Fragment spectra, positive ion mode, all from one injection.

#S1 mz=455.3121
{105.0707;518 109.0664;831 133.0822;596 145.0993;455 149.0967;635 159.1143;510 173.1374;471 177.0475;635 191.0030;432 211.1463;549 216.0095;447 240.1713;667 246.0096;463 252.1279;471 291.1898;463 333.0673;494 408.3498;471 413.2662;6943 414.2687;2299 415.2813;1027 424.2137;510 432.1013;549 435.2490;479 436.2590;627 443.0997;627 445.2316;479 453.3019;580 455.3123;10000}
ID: Neutral losses: C3H6 to 413.2662. RT 5.9 min.

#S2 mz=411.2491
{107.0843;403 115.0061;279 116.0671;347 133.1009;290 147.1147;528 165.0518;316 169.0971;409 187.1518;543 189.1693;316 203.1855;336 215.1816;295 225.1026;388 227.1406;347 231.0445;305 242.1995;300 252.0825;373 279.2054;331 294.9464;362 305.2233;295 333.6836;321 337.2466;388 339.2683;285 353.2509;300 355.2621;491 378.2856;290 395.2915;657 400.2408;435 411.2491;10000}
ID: Composition C24H36NaO4+; not identified further. Another ion of the same compound would help confirm this. RT 6.0 min.

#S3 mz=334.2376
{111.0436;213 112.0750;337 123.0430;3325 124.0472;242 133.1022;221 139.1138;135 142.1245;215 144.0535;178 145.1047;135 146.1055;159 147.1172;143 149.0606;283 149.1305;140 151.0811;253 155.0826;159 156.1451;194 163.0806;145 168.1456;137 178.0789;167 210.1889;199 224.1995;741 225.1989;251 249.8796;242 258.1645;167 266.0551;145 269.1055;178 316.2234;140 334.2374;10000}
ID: Tentative composition C20H32NO3+. RT 6.0 min.
Fragment ions: 111.0436 C6H7O2+; 112.0750 C6H10NO+; 123.0430 C7H7O2+; 133.1022 C10H13+; 147.1172 C11H15+ (C9H17NO3 lost); 149.0606 C9H9O2+ (C11H23NO lost); 224.1995 C14H26NO+ (C6H6O2 lost); 334.2374 C20H32NO3+ (precursor)

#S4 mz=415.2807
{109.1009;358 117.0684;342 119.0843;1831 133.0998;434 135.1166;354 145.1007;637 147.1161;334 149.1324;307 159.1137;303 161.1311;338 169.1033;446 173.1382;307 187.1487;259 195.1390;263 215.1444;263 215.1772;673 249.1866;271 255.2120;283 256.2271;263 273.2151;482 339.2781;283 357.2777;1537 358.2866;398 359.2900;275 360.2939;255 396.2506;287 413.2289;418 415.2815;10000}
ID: Tentatively ChenoDeoxyCholic acid, CC(CCC(=O)O)C1CCC2C3C(O)CC4CC(O)CCC4(C)C3CCC12C or a related isomer (C24H40O4, [M+Na]+). Class: Steroids and steroid derivatives. RT 6.3 min.
Chance of each structure for C24H40O4 [M+Na]+: Deoxycholic acid, CC(CCC(=O)O)C1CCC2C3CCC4CC(O)CCC4(C)C3CC(O)C12C: 7%; ChenoDeoxyCholic acid, CC(CCC(=O)O)C1CCC2C3C(O)CC4CC(O)CCC4(C)C3CCC12C: 4%; other: 89%
Fragment ions: 109.1009 C8H13+; 135.1166 C10H15+; 145.1007 C11H13+; 147.1161 C11H15+; 149.1324 C11H17+; 187.1487 C14H19+; 195.1390 C12H19O2+; 215.1444 C15H19O+; 249.1866 C16H25O2+ (C8H15NaO2 lost); 255.2120 C19H27+ (C5H13NaO4 lost); 359.2900 C22H40NaO2+ (C2O2 lost); 415.2815 C24H40NaO4+ (precursor)

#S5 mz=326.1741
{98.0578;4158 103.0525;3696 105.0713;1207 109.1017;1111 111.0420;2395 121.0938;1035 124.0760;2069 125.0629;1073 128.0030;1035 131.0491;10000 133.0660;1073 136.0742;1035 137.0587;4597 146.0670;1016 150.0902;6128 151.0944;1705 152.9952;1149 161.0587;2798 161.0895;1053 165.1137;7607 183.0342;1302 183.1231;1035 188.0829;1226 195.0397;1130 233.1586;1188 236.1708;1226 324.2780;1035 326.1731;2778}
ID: Tentative composition C20H24NO3+. RT 6.6 min.
Chance of each structure for C20H23NO3 [M+H]+: O=C(C=CC=CCCC=Cc1ccc2c(c1)OCO2)N1CCCC1: 7%; CCOC(CNC(=O)C=Cc1ccccc1)c1ccc(OC)cc1: 5%; CC1=CC(=O)C=C(C)C1(NC(=O)C=Cc1ccccc1)OC(C)C: 4%; other: 84%
Fragment ions: 103.0525 C8H7+; 105.0713 C8H9+; 109.1017 C8H13+; 124.0760 C7H10NO+; 131.0491 C9H7O+ (C11H17NO2 lost); 133.0660 C9H9O+ (C11H15NO2 lost); 136.0742 C8H10NO+ (C12H14O2 lost); 137.0587 C8H9O2+ (C12H15NO lost); 150.0902 C9H12NO+ (C11H12O2 lost); 161.0587 C10H9O2+ (C10H15NO lost); 326.1731 C20H24NO3+ (precursor)

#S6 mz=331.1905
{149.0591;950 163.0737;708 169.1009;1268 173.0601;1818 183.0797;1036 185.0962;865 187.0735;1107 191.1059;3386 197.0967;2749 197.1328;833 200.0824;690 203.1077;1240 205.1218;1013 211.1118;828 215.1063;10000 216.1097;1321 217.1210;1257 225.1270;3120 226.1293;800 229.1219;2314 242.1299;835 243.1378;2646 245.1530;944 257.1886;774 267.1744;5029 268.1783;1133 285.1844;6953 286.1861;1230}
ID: Tentatively CC(C)c1cc(O)c2c(c1O)C1CC3C(C)(C)CCCC23C(=O)O1 or a related isomer (C20H26O4, [M+H]+). Class: Prenol lipids. RT 6.6 min.
Chance of each structure for C20H26O4 [M+H]+: Carnosol, CC(C)c1cc2c(c(O)c1O)C13CCCC(C)(C)C1CC2OC3=O: 30%; CC(C)c1cc2c(c(O)c1O)C1C3CCC(C)(C)C1CC2OC3=O: 5%; CC(C)c1cc(O)c2c(c1O)C1CC3C(C)(C)CCCC23C(=O)O1: 4%; CC(C)C1=CC(=O)C2=C(CCC3C(C)(C)CCCC23C(=O)O)C1=O: 3%; other: 58%
Fragment ions: 149.0591 C9H9O2+ (C11H18O2 lost); 163.0737 C10H11O2+ (C10H16O2 lost); 169.1009 C13H13+ (C7H14O4 lost); 173.0601 C11H9O2+ (C9H18O2 lost); 183.0797 C13H11O+ (C7H16O3 lost); 185.0962 C13H13O+ (C7H14O3 lost); 187.0735 C12H11O2+ (C8H16O2 lost); 191.1059 C12H15O2+ (C8H12O2 lost); 197.0967 C14H13O+ (C6H14O3 lost); 197.1328 C15H17+ (C5H10O4 lost); 203.1077 C13H15O2+ (C7H12O2 lost); 205.1218 C13H17O2+ (C7H10O2 lost); 211.1118 C15H15O+ (C5H12O3 lost); 215.1063 C14H15O2+ (C6H12O2 lost); 217.1210 C14H17O2+ (C6H10O2 lost); 225.1270 C16H17O+ (C4H10O3 lost); 229.1219 C15H17O2+ (C5H10O2 lost); 243.1378 C16H19O2+ (C4H8O2 lost); 245.1530 C16H21O2+ (C4H6O2 lost); 257.1886 C18H25O+ (C2H2O3 lost); 267.1744 C19H23O+ (CH2O2 + H2O lost); 285.1844 C19H25O2+ (CH2O2 lost)

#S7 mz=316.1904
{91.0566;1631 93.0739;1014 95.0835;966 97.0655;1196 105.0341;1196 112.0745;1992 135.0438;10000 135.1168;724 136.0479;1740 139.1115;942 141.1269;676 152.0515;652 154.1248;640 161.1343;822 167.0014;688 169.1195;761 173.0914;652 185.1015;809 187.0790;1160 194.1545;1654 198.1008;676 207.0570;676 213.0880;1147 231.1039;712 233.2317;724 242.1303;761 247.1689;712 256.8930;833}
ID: Likely formula C19H25NO3 ([M+H]+, ion C19H26NO3+). RT 6.6 min.
Chance of each structure for C19H25NO3 [M+H]+: piperettine, O=C(CCCCC=Cc1ccc2c(c1)OCO2)N1CCCCC1: 24%; other: 76%
Fragment ions: 97.0655 C6H9O+; 105.0341 C7H5O+; 112.0745 C6H10NO+; 135.0438 C8H7O2+ (C11H19NO lost); 135.1168 C10H15+ (C9H11NO3 lost); 139.1115 C9H15O+ (C10H11NO2 lost); 141.1269 C9H17O+ (C10H9NO2 lost); 194.1545 C12H20NO+ (C7H6O2 lost); 247.1689 C16H23O2+ (C3H3NO lost)

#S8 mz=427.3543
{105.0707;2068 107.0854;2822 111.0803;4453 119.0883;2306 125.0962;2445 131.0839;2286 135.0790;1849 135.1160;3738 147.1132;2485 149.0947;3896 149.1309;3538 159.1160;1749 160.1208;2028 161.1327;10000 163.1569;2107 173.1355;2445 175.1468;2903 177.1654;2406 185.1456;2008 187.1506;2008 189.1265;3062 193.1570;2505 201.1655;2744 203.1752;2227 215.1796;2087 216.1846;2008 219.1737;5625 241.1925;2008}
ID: Tentative composition C29H47O2+. RT 7.2 min.
Fragment ions: 105.0707 C8H9+; 107.0854 C8H11+; 111.0803 C7H11O+; 125.0962 C8H13O+; 131.0839 C10H11+; 135.0790 C9H11O+; 135.1160 C10H15+; 149.0947 C10H13O+; 149.1309 C11H17+; 159.1160 C12H15+; 161.1327 C12H17+; 175.1468 C13H19+; 189.1265 C13H17O+; 193.1570 C13H21O+; 201.1655 C15H21+; 215.1796 C16H23+; 219.1737 C15H23O+; 241.1925 C18H25+ (C11H22O2 lost)

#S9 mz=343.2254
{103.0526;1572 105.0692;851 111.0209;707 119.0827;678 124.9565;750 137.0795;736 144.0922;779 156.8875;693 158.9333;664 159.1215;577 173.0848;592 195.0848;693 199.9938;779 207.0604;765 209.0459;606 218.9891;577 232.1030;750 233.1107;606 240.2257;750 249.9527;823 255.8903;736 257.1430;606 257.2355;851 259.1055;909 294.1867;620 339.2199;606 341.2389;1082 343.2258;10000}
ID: Tentative composition C22H31O3+. RT 7.3 min.

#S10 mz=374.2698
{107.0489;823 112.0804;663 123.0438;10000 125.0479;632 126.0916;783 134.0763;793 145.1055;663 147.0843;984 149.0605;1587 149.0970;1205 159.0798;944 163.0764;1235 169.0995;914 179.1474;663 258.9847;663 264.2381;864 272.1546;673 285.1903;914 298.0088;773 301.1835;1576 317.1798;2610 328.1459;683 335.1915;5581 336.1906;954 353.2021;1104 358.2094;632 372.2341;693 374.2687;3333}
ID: Composition C23H36NO3+; not identified further. Class: Phenols. A better scan would help confirm this. RT 7.3 min.
Fragment ions: 107.0489 C7H7O+; 123.0438 C7H7O2+; 126.0916 C7H12NO+; 149.0605 C9H9O2+; 149.0970 C10H13O+; 159.0798 C11H11O+; 163.0764 C10H11O2+; 169.0995 C13H13+; 374.2687 C23H36NO3+ (precursor)

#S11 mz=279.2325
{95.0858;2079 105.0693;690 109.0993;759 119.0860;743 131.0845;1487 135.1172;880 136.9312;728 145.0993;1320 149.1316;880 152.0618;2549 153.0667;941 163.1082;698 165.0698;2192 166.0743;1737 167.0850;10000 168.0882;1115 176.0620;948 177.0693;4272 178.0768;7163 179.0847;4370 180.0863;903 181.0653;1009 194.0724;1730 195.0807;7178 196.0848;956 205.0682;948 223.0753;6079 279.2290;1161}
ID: Low-mass fragments fit 135.1172 C10H15+, 119.0860 C9H11+, 95.0858 C7H11+. RT 7.3 min.

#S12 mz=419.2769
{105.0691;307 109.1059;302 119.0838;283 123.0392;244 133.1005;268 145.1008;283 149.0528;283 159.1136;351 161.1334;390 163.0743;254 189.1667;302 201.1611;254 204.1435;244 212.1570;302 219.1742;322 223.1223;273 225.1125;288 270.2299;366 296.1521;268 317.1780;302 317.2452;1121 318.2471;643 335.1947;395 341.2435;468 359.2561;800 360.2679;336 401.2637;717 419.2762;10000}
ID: Tentative composition C25H39O5+. RT 7.4 min.

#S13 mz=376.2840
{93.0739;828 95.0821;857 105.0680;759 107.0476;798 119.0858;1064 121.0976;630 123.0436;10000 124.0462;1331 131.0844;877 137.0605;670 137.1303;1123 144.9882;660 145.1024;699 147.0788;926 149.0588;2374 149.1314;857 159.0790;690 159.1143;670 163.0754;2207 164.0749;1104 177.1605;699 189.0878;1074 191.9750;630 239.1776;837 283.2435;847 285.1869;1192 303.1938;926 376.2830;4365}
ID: Tentative composition C23H38NO3+. RT 7.5 min.
Fragment ions: 107.0476 C7H7O+; 119.0858 C9H11+; 123.0436 C7H7O2+; 131.0844 C10H11+; 137.0605 C8H9O2+; 145.1024 C11H13+; 147.0788 C10H11O+; 149.0588 C9H9O2+; 149.1314 C11H17+; 159.0790 C11H11O+; 163.0754 C10H11O2+; 283.2435 C21H31+ (C2H7NO3 lost); 303.1938 C19H27O3+ (C4H11N lost); 376.2830 C23H38NO3+ (precursor)

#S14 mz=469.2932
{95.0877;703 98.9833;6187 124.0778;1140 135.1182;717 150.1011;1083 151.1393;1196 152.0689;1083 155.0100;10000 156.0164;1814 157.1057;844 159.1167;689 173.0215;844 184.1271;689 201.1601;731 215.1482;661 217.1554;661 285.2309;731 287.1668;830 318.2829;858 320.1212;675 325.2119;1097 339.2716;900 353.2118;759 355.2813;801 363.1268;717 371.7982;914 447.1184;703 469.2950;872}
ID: Tentatively the lipid LPG O-16:1 (C22H45O8P, [M+H]+). A better scan would help confirm this. RT 7.7 min.
Fragment ions: 98.9833 H4O4P+; 135.1182 C10H15+; 155.0100 C3H8O5P+; 159.1167 C12H15+; 325.2119 C15H34O5P+ (C7H12O3 lost); 353.2118 C16H34O6P+ (C6H12O2 lost); 355.2813 C21H39O4+ (CH7O4P lost); 469.2950 C22H46O8P+ (precursor)

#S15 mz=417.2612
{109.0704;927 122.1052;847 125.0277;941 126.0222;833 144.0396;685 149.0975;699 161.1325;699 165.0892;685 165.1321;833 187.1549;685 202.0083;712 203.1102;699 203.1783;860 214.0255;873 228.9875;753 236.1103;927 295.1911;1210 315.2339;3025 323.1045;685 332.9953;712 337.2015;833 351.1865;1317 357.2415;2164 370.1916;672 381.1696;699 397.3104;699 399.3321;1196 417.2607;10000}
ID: Neutral losses: C2H4O2 to 357.2415. Low-mass fragments fit 161.1325 C12H17+. RT 7.7 min.

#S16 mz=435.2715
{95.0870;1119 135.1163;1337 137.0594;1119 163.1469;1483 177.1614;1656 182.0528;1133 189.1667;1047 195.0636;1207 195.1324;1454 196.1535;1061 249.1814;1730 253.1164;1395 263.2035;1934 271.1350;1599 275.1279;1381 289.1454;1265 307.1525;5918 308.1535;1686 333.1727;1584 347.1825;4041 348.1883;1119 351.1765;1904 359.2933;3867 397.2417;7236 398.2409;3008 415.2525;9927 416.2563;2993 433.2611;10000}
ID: Low-mass fragments fit 95.0870 C7H11+. RT 7.7 min.

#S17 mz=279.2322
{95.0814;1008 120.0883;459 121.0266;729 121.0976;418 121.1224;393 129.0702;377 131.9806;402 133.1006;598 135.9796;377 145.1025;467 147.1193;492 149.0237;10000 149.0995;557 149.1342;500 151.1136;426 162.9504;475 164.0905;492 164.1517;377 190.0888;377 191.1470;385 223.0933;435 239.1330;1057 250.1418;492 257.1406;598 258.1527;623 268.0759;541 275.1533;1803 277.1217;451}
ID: Tentative composition C18H31O2+. A better scan would help confirm this. Some main peaks are unassigned, so the spectrum may be mixed. RT 7.9 min.

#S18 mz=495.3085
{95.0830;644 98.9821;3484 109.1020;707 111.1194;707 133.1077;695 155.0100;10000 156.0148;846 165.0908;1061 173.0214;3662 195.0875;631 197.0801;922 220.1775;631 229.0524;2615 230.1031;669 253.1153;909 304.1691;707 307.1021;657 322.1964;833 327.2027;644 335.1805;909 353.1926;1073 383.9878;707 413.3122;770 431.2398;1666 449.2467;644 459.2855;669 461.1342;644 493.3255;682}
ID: Likely formula C24H47O8P ([M+H]+, ion C24H48O8P+). Class: Glycerophospholipids. A better scan would help confirm this. RT 8.0 min.
Fragment ions: 109.1020 C8H13+; 155.0100 C3H8O5P+; 165.0908 C10H13O2+; 197.0801 C10H13O4+; 459.2855 C24H44O6P+ (2 H2O lost)

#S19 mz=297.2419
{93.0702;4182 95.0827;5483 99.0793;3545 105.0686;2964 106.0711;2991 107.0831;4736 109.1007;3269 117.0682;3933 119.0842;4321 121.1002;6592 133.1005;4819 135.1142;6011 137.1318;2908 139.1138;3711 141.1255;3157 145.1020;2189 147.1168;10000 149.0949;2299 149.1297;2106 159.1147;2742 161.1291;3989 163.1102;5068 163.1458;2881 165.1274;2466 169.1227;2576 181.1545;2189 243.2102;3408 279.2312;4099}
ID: Likely formula C18H32O3 ([M+H]+, ion C18H33O3+). RT 8.0 min.
Fragment ions: 93.0702 C7H9+; 99.0793 C6H11O+ (C12H22O2 lost); 105.0686 C8H9+ (C10H24O3 lost); 109.1007 C8H13+ (C10H20O3 lost); 117.0682 C9H9+ (C9H24O3 lost); 119.0842 C9H11+ (C9H22O3 lost); 121.1002 C9H13+ (C9H20O3 lost); 133.1005 C10H13+ (C8H20O3 lost); 137.1318 C10H17+ (C8H16O3 lost); 145.1020 C11H13+ (C7H20O3 lost); 147.1168 C11H15+ (C7H18O3 lost); 149.0949 C10H13O+ (C8H20O2 lost); 163.1102 C11H15O+ (C7H18O2 lost); 165.1274 C11H17O+ (C7H16O2 lost); 169.1227 C10H17O2+ (C8H16O lost); 243.2102 C18H27+ (3 H2O lost); 279.2312 C18H31O2+ (H2O lost)

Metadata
Organism or sample type: Homo sapiens
Instrument: maXis
Method: organic extract, maXis
Material: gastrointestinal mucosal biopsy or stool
Title: Human dataset
